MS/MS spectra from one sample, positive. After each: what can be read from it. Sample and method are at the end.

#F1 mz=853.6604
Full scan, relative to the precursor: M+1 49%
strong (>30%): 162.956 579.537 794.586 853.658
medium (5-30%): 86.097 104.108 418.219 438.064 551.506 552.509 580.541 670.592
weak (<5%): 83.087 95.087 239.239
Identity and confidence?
Likely the lipid SM 42:1;O2 (C47H95N2O6P, [M+K]+). Another ion of the same compound would help confirm this. Confidence 0.83. It comes off at 13.6 min. Collision energy 25.
Peak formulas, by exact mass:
  86.097 C5H12N+
  104.108 C5H14NO+
  162.956 C2H5KO4P+
  239.239 C16H31O+
  794.586 C44H86KNO6P+ (C3H9N lost)
  853.658 C47H95KN2O6P+ (precursor)

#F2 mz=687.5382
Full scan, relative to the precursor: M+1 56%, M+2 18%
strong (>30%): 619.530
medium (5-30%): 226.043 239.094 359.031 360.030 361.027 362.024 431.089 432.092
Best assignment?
Best ion formula, uncertain: C41H76KO5+. Another ion of the same compound would help confirm this. It comes off at 13.6 min. Collision energy 25.

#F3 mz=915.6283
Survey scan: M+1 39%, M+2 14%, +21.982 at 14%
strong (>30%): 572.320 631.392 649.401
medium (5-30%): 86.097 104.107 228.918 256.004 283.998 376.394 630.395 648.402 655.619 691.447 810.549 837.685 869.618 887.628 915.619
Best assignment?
Small ions: 104.107 C5H14NO+, 86.097 C5H12N+. Possible markers: 86.097 (leucine or isoleucine immonium). It comes off at 13.6 min. Collision energy 25.

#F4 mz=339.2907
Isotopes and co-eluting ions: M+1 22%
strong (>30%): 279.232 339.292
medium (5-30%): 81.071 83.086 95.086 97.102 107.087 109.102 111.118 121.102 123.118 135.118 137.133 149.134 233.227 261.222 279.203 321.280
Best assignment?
Ion formula C21H39O3+; adduct and structure open. Possibly formed in the source. Confidence 1.00. It comes off at 13.6 min. Collision energy 25.
Peak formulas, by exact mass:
  81.071 C6H9+
  83.086 C6H11+
  95.086 C7H11+
  97.102 C7H13+
  107.087 C8H11+
  109.102 C8H13+
  111.118 C8H15+
  121.102 C9H13+
  123.118 C9H15+
  135.118 C10H15+
  137.133 C10H17+
  149.134 C11H17+
  261.222 C18H29O+ (C3H10O2 lost)
  339.292 C21H39O3+ (precursor)

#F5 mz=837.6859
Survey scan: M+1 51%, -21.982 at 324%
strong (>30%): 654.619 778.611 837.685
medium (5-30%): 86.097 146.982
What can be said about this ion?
Likely the lipid SM 42:1;O2 (C47H95N2O6P, [M+Na]+). Confidence 0.84. It comes off at 13.6 min. Collision energy 25.
Peak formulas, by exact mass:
  86.097 C5H12N+
  146.982 C2H5NaO4P+
  654.619 C42H81NNaO2+
  837.685 C47H95N2NaO6P+ (precursor)

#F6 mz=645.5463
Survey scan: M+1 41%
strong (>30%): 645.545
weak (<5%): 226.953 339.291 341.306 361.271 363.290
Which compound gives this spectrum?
Best ion formula, uncertain: C39H74NaO5+. A better scan would help confirm this. It comes off at 13.6 min. Collision energy 25.

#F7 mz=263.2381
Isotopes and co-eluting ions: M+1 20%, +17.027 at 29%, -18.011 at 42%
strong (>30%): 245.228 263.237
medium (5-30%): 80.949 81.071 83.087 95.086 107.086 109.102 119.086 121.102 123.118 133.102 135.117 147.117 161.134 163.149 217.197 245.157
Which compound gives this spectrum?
Neutral losses: H2O to 245.228, C2H6O to 217.197. Small ions: 163.149 C12H19+, 161.134 C12H17+, 133.102 C10H13+, 123.118 C9H15+, 121.102 C9H13+, 119.086 C9H11+, 109.102 C8H13+, 107.086 C8H11+, 95.086 C7H11+, 83.087 C6H11+, 81.071 C6H9+. It comes off at 13.6 min. Collision energy 25.

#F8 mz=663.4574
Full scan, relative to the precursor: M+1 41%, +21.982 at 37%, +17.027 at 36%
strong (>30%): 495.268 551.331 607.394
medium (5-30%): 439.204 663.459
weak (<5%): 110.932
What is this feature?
[M+H]+ of C42H63O4P; best candidate, uncertain: Tris(2,4-di-tert-butylphenyl)phosphate, CC(C)(C)c1ccc(OP(=O)(Oc2ccc(C(C)(C)C)cc2C(C)(C)C)Oc2ccc(C(C)(C)C)cc2C(C)(C)C)c(C(C)(C)C)c1. Class: Organic phosphoric acids and derivatives. Confidence 0.54. It comes off at 13.7 min. Collision energy 25.
Peak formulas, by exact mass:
  551.331 C34H48O4P+
  607.394 C38H56O4P+ (C4H8 lost)
  663.459 C42H64O4P+ (precursor)
Possible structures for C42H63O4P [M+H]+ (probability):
  Tris(2,4-di-tert-butylphenyl)phosphate, CC(C)(C)c1ccc(OP(=O)(Oc2ccc(C(C)(C)C)cc2C(C)(C)C)Oc2ccc(C(C)(C)C)cc2C(C)(C)C)c(C(C)(C)C)c1 0.54
  tris(3,5-ditert-butylphenyl) phosphate, CC(C)(C)c1cc(OP(=O)(Oc2cc(C(C)(C)C)cc(C(C)(C)C)c2)Oc2cc(C(C)(C)C)cc(C(C)(C)C)c2)cc(C(C)(C)C)c1 0.04
  not listed 0.42

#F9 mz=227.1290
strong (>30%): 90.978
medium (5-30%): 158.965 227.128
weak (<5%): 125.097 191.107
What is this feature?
Best ion formula, uncertain: C12H19O4+. Possibly formed in the source. Some main peaks are unassigned, so the spectrum may be mixed. The spectrum may be mixed. It comes off at 13.7 min. Collision energy 25.

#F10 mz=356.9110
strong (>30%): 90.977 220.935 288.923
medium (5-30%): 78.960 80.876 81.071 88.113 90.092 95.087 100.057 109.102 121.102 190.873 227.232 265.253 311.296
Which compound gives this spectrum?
Small ions: 121.102 C9H13+, 109.102 C8H13+, 90.092 C4H12NO+, 88.113 C5H14N+, 81.071 C6H9+. It comes off at 13.7 min. Collision energy 25.

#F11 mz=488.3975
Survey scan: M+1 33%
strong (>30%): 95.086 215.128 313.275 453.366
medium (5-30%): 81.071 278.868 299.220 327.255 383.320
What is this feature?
Ion formula C27H54NO6+; adduct and structure open. It comes off at 13.7 min. Collision energy 25.

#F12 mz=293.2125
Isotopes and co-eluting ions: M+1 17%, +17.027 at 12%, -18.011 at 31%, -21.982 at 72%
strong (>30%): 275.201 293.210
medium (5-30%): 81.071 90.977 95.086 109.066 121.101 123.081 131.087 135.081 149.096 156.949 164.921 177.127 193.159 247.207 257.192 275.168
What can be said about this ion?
Neutral losses: 2 H2O to 257.192, CH2O2 to 247.207. Small ions: 135.081 C9H11O+, 131.087 C10H11+, 123.081 C8H11O+, 109.066 C7H9O+, 95.086 C7H11+, 81.071 C6H9+. It comes off at 13.7 min. Collision energy 25.

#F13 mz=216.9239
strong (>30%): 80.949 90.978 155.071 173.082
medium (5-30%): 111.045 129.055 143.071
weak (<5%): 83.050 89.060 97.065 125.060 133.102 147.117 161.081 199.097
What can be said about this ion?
Likely salt cluster ion: C2H2O4ClNa4+. Confidence 0.97. The spectrum may be mixed. It comes off at 13.7 min. Collision energy 25.

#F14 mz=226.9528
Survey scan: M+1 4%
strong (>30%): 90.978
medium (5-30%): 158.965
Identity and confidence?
Likely salt cluster ion: C3HO4F3Na3+. Confidence 0.97. It comes off at 13.7 min. Collision energy 25.

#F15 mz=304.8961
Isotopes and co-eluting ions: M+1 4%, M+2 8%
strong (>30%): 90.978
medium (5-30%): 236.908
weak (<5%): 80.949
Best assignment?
Reads as inorganic or metal-containing ion. A better scan would help confirm this. Confidence 0.78. It comes off at 13.8 min. Collision energy 25.

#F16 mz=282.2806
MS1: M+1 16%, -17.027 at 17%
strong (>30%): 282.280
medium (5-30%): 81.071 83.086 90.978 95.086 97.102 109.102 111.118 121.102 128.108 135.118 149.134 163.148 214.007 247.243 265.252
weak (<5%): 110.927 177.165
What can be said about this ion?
Ion formula C18H36NO+; adduct and structure open. Class: Fatty Acyls. Confidence 1.00. It comes off at 13.8 min. Collision energy 25.
Peak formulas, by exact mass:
  81.071 C6H9+
  83.086 C6H11+
  95.086 C7H11+
  97.102 C7H13+
  109.102 C8H13+
  111.118 C8H15+
  121.102 C9H13+
  128.108 C7H14NO+
  135.118 C10H15+
  149.134 C11H17+
  247.243 C18H31+ (H2O + NH3 lost)
  282.280 C18H36NO+ (precursor)

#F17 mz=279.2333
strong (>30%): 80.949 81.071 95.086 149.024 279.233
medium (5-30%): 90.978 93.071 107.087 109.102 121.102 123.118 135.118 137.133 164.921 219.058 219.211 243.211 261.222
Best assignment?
Ion formula C18H31O2+; adduct and structure open. Possibly formed in the source. The spectrum may be mixed. It comes off at 13.8 min. Collision energy 25.

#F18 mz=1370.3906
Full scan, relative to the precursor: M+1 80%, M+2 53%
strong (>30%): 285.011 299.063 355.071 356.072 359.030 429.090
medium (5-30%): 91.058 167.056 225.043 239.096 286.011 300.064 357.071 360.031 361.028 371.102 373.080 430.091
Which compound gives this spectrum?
Reads as siloxane background ion. Confidence 0.95. It comes off at 13.8 min. Collision energy 25.

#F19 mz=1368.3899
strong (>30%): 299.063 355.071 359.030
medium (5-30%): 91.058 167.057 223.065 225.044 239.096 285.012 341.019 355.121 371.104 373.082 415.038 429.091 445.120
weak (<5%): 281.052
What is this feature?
Reads as siloxane background ion. Confidence 0.95. It comes off at 13.8 min. Collision energy 25.

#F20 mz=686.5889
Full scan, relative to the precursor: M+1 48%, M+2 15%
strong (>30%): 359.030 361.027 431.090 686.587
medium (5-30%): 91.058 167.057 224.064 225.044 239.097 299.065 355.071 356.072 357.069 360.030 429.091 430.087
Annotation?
Best ion formula, uncertain: C42H81KNO3+. Another ion of the same compound would help confirm this. It comes off at 13.8 min. Collision energy 25.

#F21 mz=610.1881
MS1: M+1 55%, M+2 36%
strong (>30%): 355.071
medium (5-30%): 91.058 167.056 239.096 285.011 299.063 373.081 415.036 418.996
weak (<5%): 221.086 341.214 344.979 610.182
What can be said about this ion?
Reads as siloxane background ion. Confidence 0.95. It comes off at 13.8 min. Collision energy 25.

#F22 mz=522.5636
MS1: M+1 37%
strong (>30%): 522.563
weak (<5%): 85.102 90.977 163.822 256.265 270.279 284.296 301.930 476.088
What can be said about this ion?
Best ion formula, uncertain: C35H72NO+. A better scan would help confirm this. It comes off at 13.8 min. Collision energy 25.

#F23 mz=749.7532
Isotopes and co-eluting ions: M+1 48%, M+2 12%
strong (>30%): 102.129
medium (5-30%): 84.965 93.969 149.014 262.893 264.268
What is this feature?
Formula candidates: C48H97N2O3+ (score 0.17, explains 45%). Small ions: 102.129 C6H16N+. It comes off at 13.8 min. Collision energy 25.

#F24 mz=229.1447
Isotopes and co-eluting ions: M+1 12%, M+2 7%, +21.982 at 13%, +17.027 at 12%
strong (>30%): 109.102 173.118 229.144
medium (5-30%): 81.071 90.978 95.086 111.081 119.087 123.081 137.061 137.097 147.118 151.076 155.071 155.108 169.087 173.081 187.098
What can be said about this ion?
Formula candidates: C12H21O4+ (score 0.83, explains 86%). Top candidate: [M+H]+ of C12H20O4. Under C12H21O4+: fragment formulas: 187.098 C9H15O4+, 173.118 C9H17O3+, 173.081 C8H13O4+, 169.087 C9H13O3+, 155.108 C9H15O2+, 155.071 C8H11O3+, 151.076 C9H11O2+, 147.118 C11H15+, 137.097 C9H13O+, 123.081 C8H11O+, 119.087 C9H11+, 111.081 C7H11O+, 109.102 C8H13+, 95.086 C7H11+, 81.071 C6H9+. Neutral losses: C3H6 to 187.098. It comes off at 13.8 min. Collision energy 25.

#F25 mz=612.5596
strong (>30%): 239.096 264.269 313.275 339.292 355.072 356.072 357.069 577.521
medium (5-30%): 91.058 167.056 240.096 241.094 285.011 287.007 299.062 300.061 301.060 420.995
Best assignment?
Ion formula C37H74NO5+; adduct and structure open. The spectrum may be mixed. It comes off at 13.9 min. Collision energy 25.

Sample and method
Organism or sample type: Mus musculus
Instrument: Thermo Q Exactive Plus Orbitrap
Run details: material: liver; genotype: wild type; method: positive mode, reversed phase C18; treatment: high-fat diet; time: 16 weeks; chromatography: Reversed phase; ACQUITY UPLC CSH C18 (100 x 2.1mm,1.7um)
Project: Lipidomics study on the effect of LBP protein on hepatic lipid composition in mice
